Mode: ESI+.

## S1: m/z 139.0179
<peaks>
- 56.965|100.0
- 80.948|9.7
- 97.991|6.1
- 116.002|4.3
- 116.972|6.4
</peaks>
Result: Reads as inorganic or metal-containing ion. Confidence 0.80. RT 304 s.

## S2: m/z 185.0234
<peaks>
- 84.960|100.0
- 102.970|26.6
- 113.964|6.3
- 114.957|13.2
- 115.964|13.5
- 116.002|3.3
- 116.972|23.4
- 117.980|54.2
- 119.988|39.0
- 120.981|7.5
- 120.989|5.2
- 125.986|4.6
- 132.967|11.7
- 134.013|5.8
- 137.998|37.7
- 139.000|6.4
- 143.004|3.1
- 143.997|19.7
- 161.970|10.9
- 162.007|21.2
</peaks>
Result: Reads as inorganic or metal-containing ion. Confidence 0.80. RT 304 s.

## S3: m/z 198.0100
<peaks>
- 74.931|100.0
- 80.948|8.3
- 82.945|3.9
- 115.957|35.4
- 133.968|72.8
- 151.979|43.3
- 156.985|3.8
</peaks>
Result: Reads as inorganic or metal-containing ion. Confidence 0.80. RT 306 s.

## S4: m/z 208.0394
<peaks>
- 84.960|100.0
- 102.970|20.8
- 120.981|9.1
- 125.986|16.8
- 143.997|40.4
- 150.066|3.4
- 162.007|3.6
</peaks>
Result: Probably not a sample metabolite as such: calcium adduct ion, CaC7H10N3O2+. Confidence 0.80. RT 305 s.

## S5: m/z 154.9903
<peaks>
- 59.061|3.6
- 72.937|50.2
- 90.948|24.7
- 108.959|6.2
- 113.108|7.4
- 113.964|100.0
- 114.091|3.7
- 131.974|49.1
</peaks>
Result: Reads as inorganic or metal-containing ion. Confidence 0.80. RT 309 s.

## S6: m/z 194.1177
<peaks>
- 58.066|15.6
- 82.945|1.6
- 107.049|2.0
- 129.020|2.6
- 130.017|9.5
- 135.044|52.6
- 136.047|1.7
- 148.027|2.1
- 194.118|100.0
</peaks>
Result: Composition C11H16NO2+; not identified further. A better scan would help confirm this. Confidence 0.98. RT 310 s.
Annotated peaks: m/z 194.118 C11H16NO2+ (precursor); m/z 135.044 C8H7O2+; m/z 58.066 C3H8N+
Chance of each structure for C11H16NO2 [M]+: (4-carboxyphenyl)methyl-trimethylazanium, C[N+](C)(C)Cc1ccc(C(=O)O)cc1 14%; other 86%

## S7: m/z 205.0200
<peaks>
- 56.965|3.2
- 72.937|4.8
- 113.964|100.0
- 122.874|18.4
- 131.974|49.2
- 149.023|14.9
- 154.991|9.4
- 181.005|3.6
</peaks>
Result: Reads as inorganic or metal-containing ion. Confidence 0.80. RT 300 s.

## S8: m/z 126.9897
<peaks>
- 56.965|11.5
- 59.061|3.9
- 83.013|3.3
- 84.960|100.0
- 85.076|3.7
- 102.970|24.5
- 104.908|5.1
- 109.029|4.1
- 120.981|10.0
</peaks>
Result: Reads as inorganic or metal-containing ion. Confidence 0.80. RT 301 s.

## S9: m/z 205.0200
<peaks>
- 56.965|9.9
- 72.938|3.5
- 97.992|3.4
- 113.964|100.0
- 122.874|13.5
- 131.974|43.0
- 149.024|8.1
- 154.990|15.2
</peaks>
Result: Reads as inorganic or metal-containing ion. Confidence 0.80. RT 311 s.

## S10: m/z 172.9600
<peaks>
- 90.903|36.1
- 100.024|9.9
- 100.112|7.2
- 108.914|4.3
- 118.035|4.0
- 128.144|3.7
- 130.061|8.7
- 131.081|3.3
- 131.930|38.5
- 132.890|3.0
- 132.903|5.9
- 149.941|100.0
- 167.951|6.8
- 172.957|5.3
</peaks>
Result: Reads as inorganic or metal-containing ion. Confidence 0.80. RT 304 s.

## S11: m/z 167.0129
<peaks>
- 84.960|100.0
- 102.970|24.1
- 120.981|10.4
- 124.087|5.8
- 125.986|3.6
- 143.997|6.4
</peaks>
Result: Probably not a sample metabolite as such: calcium adduct ion, CaC5H7N2O2+. Confidence 0.89. RT 308 s.

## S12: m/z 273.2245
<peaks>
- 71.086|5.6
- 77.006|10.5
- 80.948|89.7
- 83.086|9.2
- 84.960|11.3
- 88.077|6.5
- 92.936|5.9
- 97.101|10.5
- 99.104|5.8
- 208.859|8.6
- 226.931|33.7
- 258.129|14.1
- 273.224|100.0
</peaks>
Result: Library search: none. No confident formula. RT 303 s.

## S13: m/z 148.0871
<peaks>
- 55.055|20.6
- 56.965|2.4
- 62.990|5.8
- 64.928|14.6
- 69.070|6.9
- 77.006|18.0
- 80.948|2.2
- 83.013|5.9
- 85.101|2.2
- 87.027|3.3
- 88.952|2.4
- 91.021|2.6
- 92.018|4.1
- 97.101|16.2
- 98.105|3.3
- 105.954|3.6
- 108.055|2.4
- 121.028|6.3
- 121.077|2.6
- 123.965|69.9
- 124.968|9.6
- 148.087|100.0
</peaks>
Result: Ion formula probably C8H10N3+. A better scan would help confirm this. RT 309 s.

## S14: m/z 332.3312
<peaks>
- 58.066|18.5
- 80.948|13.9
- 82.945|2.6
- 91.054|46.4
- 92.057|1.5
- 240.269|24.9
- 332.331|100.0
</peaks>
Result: Likely Benzyl-dimethyl-tetradecylammonium, CCCCCCCCCCCCCC[N+](C)(C)Cc1ccccc1 or a close isomer (C23H42N, [M]+). Likely class: Benzene and substituted derivatives. Confidence 0.85. RT 300 s.
Annotated peaks: m/z 332.331 C23H42N+ (precursor); m/z 240.269 C16H34N+; m/z 91.054 C7H7+; m/z 58.066 C3H8N+
Chance of each structure for C23H42N [M]+: Benzyl-dimethyl-tetradecylammonium, CCCCCCCCCCCCCC[N+](C)(C)Cc1ccccc1 85%; other 15%

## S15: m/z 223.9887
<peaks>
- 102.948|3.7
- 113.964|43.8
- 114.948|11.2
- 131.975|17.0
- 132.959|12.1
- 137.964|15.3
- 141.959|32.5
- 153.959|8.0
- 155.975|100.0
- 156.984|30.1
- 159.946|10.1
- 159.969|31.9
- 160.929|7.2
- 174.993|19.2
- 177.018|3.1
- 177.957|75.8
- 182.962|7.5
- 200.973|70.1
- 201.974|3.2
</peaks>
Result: Reads as inorganic or metal-containing ion. Confidence 0.80. RT 307 s.

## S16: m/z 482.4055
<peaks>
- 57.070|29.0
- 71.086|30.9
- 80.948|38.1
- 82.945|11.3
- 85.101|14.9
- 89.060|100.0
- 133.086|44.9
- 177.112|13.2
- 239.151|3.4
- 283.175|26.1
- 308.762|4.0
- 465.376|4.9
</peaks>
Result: C25H56NO7+; most likely C25H52O7 as [M+NH4]+. No structure assigned. Confidence 0.86. RT 300 s.
Annotated peaks: m/z 283.175 C12H27O7+; m/z 85.101 C6H13+; m/z 71.086 C5H11+; m/z 57.070 C4H9+
Chance of each structure for C25H52O7 [M+NH4]+: CCCCCCCCCCCCCOCCOCCOCCOCCOCCOCCO 29%; CCCCCCCCCCCC(C)OCCOCCOCCOCCOCCOCCO (in silico) 6%; other 65%

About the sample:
Source given for the study: environmental samples
Acquired on: Q Exactive
Preparation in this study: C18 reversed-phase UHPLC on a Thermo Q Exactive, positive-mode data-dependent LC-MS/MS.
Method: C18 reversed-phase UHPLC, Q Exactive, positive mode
Study: EMP 500 Metabolomics
Accession: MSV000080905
